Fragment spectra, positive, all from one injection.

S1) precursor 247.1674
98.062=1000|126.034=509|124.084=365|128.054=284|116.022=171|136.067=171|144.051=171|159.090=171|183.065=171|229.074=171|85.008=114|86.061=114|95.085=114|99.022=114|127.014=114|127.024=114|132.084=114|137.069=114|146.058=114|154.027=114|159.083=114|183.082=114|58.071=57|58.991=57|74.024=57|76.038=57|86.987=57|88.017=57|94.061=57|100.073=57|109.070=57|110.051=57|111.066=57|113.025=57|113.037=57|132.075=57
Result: Small ions: 86.061 C4H8NO+, 74.024 C2H4NO2+. The spectrum may be mixed. Retention time: 3.6 min.

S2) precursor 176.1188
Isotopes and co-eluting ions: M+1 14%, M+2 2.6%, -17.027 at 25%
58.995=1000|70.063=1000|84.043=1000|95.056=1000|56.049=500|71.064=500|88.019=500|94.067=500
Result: Best ion formula, uncertain: C10H14N3+. This ion alone may not settle the call. Much of the strong signal is not assigned to this ion. Retention time: 3.7 min.

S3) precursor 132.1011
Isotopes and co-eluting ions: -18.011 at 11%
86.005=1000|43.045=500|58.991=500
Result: Best ion formula, uncertain: C6H14NO2+. A better scan would help confirm this. Much of the strong signal is not assigned to this ion. Retention time: 3.7 min.

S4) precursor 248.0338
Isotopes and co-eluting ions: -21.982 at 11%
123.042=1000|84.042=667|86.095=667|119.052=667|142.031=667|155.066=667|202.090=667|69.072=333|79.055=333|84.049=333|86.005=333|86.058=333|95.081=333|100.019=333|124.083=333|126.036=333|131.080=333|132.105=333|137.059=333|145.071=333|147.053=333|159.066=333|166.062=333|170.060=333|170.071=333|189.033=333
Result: Best ion formula, uncertain: C7H15KNO4S+. This ion alone may not settle the call. Retention time: 3.7 min.

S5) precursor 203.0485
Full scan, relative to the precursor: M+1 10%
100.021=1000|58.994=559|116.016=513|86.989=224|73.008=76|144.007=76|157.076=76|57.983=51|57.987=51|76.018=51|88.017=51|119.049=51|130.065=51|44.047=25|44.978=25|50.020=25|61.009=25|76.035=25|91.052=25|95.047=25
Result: Likely formula C7H10N2O3S ([M+H]+, ion C7H11N2O3S+). Retention time: 3.7 min.
Peaks: 116.016 C4H6NOS+ (C3H5NO2 lost); 100.021 C4H6NS+; 86.989 C3H3OS+; 58.994 C2H3S+
Chance of each structure for C7H10N2O3S [M+H]+: CC1=NC(C(=O)NCC(=O)O)CS1 (in silico), p=0.19; not listed, p=0.81

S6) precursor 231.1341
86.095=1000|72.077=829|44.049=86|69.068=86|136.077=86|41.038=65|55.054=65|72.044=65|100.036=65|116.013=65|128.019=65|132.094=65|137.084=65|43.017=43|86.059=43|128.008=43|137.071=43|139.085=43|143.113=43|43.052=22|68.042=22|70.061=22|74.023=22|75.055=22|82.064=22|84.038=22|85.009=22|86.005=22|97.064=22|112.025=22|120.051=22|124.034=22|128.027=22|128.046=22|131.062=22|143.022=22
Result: Small ions: 72.044 C3H6NO+, 55.054 C4H7+, 44.049 C2H6N+, 41.038 C3H5+. The spectrum may be mixed. Retention time: 3.8 min.

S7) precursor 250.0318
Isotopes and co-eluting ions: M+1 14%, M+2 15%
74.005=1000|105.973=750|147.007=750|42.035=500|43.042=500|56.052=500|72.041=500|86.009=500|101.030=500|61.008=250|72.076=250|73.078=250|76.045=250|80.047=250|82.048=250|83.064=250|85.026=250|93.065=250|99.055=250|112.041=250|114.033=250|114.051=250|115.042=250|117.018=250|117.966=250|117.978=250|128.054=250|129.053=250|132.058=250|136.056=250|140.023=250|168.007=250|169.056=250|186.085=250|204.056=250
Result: Small ions: 99.055 C4H7N2O+, 42.035 C2H4N+. Retention time: 3.8 min.

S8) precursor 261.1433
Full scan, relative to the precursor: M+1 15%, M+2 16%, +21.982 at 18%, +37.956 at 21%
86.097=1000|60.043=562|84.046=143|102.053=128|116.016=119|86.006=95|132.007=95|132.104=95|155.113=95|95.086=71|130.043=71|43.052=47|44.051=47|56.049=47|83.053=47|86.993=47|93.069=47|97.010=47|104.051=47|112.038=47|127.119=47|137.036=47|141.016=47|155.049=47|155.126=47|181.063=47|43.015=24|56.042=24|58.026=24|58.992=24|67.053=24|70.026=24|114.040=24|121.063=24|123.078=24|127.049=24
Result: Best ion formula, uncertain: C11H21N2O5+. Class: Carboxylic acids and derivatives. Retention time: 3.8 min.
Peaks: 112.038 C5H6NO2+; 95.086 C7H11+; 93.069 C7H9+; 86.097 C5H12N+; 84.046 C4H6NO+; 56.049 C3H6N+

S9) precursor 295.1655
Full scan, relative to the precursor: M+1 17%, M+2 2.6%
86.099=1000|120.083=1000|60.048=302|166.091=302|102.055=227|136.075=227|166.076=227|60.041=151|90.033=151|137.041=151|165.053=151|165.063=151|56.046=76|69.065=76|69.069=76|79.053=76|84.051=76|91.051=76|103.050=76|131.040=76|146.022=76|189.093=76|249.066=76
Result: Best ion formula, uncertain: C15H23N2O4+. Much of the strong signal is not assigned to this ion. Retention time: 3.8 min.

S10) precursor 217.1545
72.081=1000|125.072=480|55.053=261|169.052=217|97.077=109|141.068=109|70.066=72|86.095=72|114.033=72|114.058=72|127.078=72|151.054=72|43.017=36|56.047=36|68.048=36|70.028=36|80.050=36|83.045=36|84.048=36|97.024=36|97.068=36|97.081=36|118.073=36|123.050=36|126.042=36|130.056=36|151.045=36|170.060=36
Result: Best ion formula, uncertain: C10H21N2O3+. Class: Carboxylic acids and derivatives. The spectrum may be mixed. Retention time: 3.8 min.
Peaks: 97.077 C5H9N2+; 72.081 C4H10N+; 70.066 C4H8N+
Chance of each structure for C10H20N2O3 [M+H]+: Valylvaline, CC(C)C(N)C(=O)NC(C(=O)O)C(C)C, p=0.17; not listed, p=0.83

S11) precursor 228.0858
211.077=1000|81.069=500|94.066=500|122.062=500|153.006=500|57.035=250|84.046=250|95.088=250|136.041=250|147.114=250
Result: Small ions: 94.066 C6H8N+, 84.046 C4H6NO+, 57.035 C3H5O+. Possible markers: 84.046 (glutamate or glutamine fragment). The spectrum may be mixed. Retention time: 3.8 min.

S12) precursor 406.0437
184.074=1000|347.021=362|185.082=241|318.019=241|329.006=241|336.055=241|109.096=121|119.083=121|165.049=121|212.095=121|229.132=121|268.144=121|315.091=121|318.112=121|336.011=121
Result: Formula candidates: C16H18FKN3O2S2+ 0.44; C18H17ClN3O2S2+ 0.22. The spectrum may be mixed. Retention time: 3.8 min.

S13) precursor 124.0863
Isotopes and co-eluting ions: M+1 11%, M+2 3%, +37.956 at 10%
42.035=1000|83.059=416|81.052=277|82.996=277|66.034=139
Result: Best ion formula, uncertain: C6H10N3+. Retention time: 3.8 min.
Peaks: 83.059 C4H7N2+ (C2H3N lost); 66.034 C4H4N+ (C2H6N2 lost); 42.035 C2H4N+ (C4H6N2 lost)

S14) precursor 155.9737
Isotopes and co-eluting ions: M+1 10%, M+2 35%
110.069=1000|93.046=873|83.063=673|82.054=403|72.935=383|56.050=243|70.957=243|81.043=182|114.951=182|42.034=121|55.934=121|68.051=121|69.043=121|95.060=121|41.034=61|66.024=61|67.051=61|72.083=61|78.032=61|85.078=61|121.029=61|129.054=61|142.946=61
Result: Not annotated. Retention time: 3.8 min.

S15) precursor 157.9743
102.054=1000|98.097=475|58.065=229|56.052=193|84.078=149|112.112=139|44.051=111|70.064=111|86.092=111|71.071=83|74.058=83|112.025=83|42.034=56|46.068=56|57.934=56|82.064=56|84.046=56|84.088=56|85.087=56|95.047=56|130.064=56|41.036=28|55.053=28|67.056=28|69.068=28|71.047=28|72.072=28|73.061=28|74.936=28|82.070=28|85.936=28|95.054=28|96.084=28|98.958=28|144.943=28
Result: No confident match or formula. The spectrum may be mixed. Retention time: 3.8 min.

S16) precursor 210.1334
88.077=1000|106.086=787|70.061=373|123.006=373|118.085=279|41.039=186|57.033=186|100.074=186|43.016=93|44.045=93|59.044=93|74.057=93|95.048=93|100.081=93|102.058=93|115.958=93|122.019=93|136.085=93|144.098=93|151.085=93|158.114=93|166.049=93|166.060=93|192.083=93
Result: Best ion formula, uncertain: C8H20NO5+. A better scan would help confirm this. The spectrum may be mixed. Retention time: 3.8 min.

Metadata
Organism: Homo sapiens
Mass spectrometer: ABI Sciex 6600 TripleTOF
Study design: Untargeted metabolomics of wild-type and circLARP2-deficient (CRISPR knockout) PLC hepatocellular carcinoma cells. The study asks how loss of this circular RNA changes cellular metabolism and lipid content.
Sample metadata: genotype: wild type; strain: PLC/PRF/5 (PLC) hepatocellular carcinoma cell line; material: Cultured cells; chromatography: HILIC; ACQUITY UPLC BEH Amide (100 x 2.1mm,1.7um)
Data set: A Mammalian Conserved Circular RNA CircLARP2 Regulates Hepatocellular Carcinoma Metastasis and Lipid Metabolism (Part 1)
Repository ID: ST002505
